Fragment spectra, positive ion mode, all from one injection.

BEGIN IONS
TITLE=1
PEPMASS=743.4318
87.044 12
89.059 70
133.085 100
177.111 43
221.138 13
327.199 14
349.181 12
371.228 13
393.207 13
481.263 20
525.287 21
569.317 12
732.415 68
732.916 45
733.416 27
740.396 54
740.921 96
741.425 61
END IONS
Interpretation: By mass alone: 89.059 C4H9O2+, 87.044 C4H7O2+. Often a marker: 89.059 (polyethylene glycol unit); isomers are possible. RT = 219 s

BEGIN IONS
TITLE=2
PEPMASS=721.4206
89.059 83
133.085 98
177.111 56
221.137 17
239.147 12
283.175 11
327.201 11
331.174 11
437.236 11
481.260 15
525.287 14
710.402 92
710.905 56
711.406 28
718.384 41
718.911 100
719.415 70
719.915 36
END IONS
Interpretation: By mass alone: 89.059 C4H9O2+. Often a marker: 89.059 (polyethylene glycol unit); isomers are possible. RT = 219 s

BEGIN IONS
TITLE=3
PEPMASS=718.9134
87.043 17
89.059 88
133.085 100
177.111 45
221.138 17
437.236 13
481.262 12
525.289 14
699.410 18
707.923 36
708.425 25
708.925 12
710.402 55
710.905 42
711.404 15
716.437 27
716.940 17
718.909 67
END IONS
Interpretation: By mass alone: 89.059 C4H9O2+, 87.043 C4H7O2+. Often a marker: 89.059 (polyethylene glycol unit); isomers are possible. RT = 219 s

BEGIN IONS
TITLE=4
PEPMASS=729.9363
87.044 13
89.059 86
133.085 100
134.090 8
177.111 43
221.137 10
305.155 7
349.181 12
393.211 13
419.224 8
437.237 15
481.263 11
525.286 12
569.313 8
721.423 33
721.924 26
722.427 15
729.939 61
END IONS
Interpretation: By mass alone: 89.059 C4H9O2+, 87.044 C4H7O2+. Often a marker: 89.059 (polyethylene glycol unit); isomers are possible. RT = 219 s

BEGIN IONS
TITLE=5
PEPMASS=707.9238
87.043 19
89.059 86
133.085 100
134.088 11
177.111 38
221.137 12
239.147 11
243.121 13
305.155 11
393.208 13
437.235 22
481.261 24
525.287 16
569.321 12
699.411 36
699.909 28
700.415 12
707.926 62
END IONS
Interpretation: By mass alone: 89.059 C4H9O2+, 87.043 C4H7O2+. Often a marker: 89.059 (polyethylene glycol unit); isomers are possible. RT = 220 s

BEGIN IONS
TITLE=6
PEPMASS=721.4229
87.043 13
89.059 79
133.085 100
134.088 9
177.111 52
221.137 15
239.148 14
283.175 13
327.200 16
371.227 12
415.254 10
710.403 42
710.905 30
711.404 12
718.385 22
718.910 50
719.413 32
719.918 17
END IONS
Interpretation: By mass alone: 89.059 C4H9O2+, 87.043 C4H7O2+. Often a marker: 89.059 (polyethylene glycol unit); isomers are possible. RT = 220 s

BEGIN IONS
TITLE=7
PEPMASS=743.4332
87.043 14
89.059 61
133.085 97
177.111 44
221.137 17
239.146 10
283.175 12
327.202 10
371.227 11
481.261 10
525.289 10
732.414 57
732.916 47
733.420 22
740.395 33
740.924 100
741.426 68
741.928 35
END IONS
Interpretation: By mass alone: 89.059 C4H9O2+, 87.043 C4H7O2+. Often a marker: 89.059 (polyethylene glycol unit); isomers are possible. RT = 221 s

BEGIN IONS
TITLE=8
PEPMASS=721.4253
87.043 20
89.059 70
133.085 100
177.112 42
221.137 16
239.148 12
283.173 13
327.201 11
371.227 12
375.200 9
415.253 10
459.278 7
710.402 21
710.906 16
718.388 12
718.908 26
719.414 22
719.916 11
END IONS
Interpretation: By mass alone: 89.059 C4H9O2+, 87.043 C4H7O2+. Often a marker: 89.059 (polyethylene glycol unit); isomers are possible. RT = 221 s

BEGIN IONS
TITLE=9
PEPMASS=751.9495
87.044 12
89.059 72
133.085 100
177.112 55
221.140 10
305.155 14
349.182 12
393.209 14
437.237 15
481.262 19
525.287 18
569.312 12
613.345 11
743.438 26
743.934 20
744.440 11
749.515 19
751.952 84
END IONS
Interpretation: By mass alone: 89.059 C4H9O2+, 87.044 C4H7O2+. Often a marker: 89.059 (polyethylene glycol unit); isomers are possible. RT = 221 s

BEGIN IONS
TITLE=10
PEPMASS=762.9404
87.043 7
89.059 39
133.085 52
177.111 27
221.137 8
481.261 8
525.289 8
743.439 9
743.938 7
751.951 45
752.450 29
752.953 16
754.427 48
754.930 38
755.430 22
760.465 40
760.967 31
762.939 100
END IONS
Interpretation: By mass alone: 89.059 C4H9O2+, 87.043 C4H7O2+. Often a marker: 89.059 (polyethylene glycol unit); isomers are possible. RT = 222 s

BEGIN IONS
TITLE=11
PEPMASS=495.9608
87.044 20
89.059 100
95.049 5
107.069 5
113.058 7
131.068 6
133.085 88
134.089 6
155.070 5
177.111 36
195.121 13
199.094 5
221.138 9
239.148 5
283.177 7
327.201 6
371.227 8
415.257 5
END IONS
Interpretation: By mass alone: 107.069 C4H11O3+, 89.059 C4H9O2+, 87.044 C4H7O2+. Often a marker: 89.059 (polyethylene glycol unit); isomers are possible. RT = 222 s

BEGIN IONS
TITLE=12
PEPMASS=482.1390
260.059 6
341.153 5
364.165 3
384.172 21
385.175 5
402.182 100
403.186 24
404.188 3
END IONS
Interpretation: Ion C21H25FN3O7S+, likely [M+H]+ of C21H24FN3O7S; structure open. Estimated probability 0.88. RT = 223 s.
Annotated peaks: 384.172 C21H23FN3O3+ loss of H2O4S | 402.182 C21H25FN3O4+ loss of SO3
Chance of each structure for C21H24FN3O7S [M+H]+: COc1c(N2CC3CCCN(S(=O)(=O)O)C3C2)c(F)cc2c(=O)c(C(=O)O)cn(C3CC3)c12: 0.50 | COc1c(N2CC3CCCNC3C2)c(F)cc2c(=O)c(C(=O)OS(=O)(=O)O)cn(C3CC3)c12: 0.17 | not listed: 0.33

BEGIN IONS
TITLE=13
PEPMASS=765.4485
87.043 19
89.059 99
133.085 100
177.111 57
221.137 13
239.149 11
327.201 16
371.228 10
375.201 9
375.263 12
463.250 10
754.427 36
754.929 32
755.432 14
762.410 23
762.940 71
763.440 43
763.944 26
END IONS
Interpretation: By mass alone: 89.059 C4H9O2+, 87.043 C4H7O2+. Often a marker: 89.059 (polyethylene glycol unit); isomers are possible. RT = 223 s

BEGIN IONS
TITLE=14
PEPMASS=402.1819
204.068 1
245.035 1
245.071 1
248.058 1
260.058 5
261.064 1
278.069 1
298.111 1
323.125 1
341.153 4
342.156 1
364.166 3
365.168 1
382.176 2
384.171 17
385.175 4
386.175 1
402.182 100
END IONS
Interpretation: Likely moxifloxacin, COc1c(N2CC3CCCNC3C2)c(F)cc2c(=O)c(C(=O)O)cn(C3CC3)c12 (C21H24FN3O4, [M+H]+). Likely class: Quinolines and derivatives. Estimated probability 0.77. RT = 224 s.
Annotated peaks: 245.035 C12H6FN2O3+ loss of C9H19NO | 382.176 C21H24N3O4+ loss of HF | 384.171 C21H23FN3O3+ loss of H2O | 402.182 precursor
Chance of each structure for C21H24FN3O4 [M+H]+: moxifloxacin, COc1c(N2CC3CCCNC3C2)c(F)cc2c(=O)c(C(=O)O)cn(C3CC3)c12: 0.77 | COc1c(N2CCC(=C(F)CN)CC2)ccc2c(=O)c(C(=O)O)cn(C3CC3)c12: 0.06 | not listed: 0.17

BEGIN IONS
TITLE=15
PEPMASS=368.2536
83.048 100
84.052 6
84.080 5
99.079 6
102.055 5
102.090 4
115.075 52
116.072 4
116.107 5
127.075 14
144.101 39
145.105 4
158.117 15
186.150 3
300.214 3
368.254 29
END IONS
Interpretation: By mass alone: 102.055 C4H8NO2+, 84.080 C5H10N+. Ranked ion formulas (unconfirmed): C19H34N3O4+, score 0.41. RT = 224 s

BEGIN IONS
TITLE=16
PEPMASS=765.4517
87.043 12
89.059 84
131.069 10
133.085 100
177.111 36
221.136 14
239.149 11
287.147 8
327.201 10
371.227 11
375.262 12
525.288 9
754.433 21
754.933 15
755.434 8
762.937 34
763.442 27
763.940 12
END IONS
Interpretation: By mass alone: 89.059 C4H9O2+, 87.043 C4H7O2+. Often a marker: 89.059 (polyethylene glycol unit); isomers are possible. RT = 224 s

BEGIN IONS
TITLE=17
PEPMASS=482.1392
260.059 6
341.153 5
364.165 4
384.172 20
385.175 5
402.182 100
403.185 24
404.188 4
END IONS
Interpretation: Ion C21H25FN3O7S+, likely [M+H]+ of C21H24FN3O7S; structure open. Estimated probability 0.88. RT = 225 s.
Annotated peaks: 384.172 C21H23FN3O3+ loss of H2O4S | 402.182 C21H25FN3O4+ loss of SO3
Chance of each structure for C21H24FN3O7S [M+H]+: COc1c(N2CC3CCCN(S(=O)(=O)O)C3C2)c(F)cc2c(=O)c(C(=O)O)cn(C3CC3)c12: 0.50 | COc1c(N2CC3CCCNC3C2)c(F)cc2c(=O)c(C(=O)OS(=O)(=O)O)cn(C3CC3)c12: 0.17 | not listed: 0.33

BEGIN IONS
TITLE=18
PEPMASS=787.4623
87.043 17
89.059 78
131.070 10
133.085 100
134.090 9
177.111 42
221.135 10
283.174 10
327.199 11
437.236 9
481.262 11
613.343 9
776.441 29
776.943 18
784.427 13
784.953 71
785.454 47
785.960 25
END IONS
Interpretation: By mass alone: 89.059 C4H9O2+, 87.043 C4H7O2+. Often a marker: 89.059 (polyethylene glycol unit); isomers are possible. RT = 225 s

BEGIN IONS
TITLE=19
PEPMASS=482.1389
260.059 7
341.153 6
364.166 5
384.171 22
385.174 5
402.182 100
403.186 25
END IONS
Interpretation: Ion C21H25FN3O7S+, likely [M+H]+ of C21H24FN3O7S; structure open. Estimated probability 0.88. RT = 225 s.
Annotated peaks: 364.166 C18H23FN3O4+ loss of C3H2O3S | 384.171 C21H23FN3O3+ loss of H2O4S | 402.182 C21H25FN3O4+ loss of SO3
Chance of each structure for C21H24FN3O7S [M+H]+: COc1c(N2CC3CCCN(S(=O)(=O)O)C3C2)c(F)cc2c(=O)c(C(=O)O)cn(C3CC3)c12: 0.50 | COc1c(N2CC3CCCNC3C2)c(F)cc2c(=O)c(C(=O)OS(=O)(=O)O)cn(C3CC3)c12: 0.17 | not listed: 0.33

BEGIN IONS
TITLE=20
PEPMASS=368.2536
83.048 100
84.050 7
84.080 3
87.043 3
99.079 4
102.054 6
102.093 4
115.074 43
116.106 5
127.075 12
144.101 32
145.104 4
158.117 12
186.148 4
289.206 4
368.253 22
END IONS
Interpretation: By mass alone: 102.054 C4H8NO2+. Ranked ion formulas (unconfirmed): C19H34N3O4+, score 0.39. RT = 226 s

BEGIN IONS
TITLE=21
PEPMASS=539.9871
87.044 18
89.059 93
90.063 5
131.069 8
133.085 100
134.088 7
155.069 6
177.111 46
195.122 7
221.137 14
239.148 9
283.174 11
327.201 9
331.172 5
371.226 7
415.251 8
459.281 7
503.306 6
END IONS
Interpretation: By mass alone: 89.059 C4H9O2+, 87.044 C4H7O2+. Often a marker: 89.059 (polyethylene glycol unit); isomers are possible. RT = 226 s

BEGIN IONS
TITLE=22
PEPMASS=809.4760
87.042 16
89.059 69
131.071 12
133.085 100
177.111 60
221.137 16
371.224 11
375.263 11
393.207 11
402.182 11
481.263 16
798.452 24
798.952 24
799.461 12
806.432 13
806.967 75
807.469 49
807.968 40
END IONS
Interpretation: By mass alone: 89.059 C4H9O2+, 87.042 C4H7O2+. Often a marker: 89.059 (polyethylene glycol unit); isomers are possible. RT = 227 s

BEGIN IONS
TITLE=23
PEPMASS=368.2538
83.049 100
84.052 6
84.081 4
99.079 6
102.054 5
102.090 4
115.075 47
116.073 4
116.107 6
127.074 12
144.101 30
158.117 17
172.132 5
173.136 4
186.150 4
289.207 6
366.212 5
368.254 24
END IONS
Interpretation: Ranked ion formulas (unconfirmed): C19H34N3O4+, score 0.25. RT = 227 s

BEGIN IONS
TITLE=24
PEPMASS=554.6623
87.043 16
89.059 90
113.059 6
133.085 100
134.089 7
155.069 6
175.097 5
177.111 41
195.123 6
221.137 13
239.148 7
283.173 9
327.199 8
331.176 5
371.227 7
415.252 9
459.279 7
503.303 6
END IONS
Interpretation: By mass alone: 89.059 C4H9O2+, 87.043 C4H7O2+. Often a marker: 89.059 (polyethylene glycol unit); isomers are possible. RT = 227 s

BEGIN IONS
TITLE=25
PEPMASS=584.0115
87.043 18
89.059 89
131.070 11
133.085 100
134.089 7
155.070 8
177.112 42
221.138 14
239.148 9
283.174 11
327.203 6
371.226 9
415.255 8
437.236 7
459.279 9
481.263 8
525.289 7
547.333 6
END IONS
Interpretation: By mass alone: 89.059 C4H9O2+, 87.043 C4H7O2+. Often a marker: 89.059 (polyethylene glycol unit); isomers are possible. RT = 228 s

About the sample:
Sample origin: Homo sapiens
Acquired on: maXis
Study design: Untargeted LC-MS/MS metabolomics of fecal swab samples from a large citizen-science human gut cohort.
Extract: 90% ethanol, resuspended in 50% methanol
Clinical group: unhealthy (not otherwise specified)
Material: feces
Study: AmericanGut3K dataset
Repository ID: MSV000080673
